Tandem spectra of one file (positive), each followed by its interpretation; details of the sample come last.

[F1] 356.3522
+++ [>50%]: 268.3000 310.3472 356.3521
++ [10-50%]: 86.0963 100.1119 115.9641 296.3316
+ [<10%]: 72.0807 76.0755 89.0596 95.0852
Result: Tentatively 2-(hexadecylamino)-3-methylpentanoic acid, CCCCCCCCCCCCCCCCNC(C(=O)O)C(C)CC or a related isomer (C22H45NO2, [M+H]+). Class: Carboxylic acids and derivatives. (p = 0.51). Eluted at 9.9 min.
Peaks:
- 86.0963: C5H12N+
- 100.1119: C6H14N+
- 268.3000: C18H38N+
- 296.3316: C20H42N+
- 310.3472: C21H44N+
- 356.3521: C22H46NO2+ precursor

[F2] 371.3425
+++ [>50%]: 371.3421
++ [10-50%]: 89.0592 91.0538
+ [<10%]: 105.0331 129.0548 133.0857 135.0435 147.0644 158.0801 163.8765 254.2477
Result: Small ions: 133.0857 C6H13O3+, 129.0548 C6H9O3+, 91.0538 C7H7+, 89.0592 C4H9O2+. Eluted at 9.9 min.

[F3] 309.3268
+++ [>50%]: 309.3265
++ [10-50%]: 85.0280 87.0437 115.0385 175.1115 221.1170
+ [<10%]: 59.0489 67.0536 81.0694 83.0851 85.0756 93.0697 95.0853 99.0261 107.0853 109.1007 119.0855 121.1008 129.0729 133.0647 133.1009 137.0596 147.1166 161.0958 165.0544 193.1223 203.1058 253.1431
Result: Tentative composition C20H41N2+. This ion alone may not settle the call. Much of the strong signal is not assigned to this ion. Eluted at 9.9 min.

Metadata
Organism or sample type: Escherichia coli
Acquired on: Orbitrap ID-X
Extract: butanol
Method: Orbitrap ID-X LC-MS/MS
Dataset: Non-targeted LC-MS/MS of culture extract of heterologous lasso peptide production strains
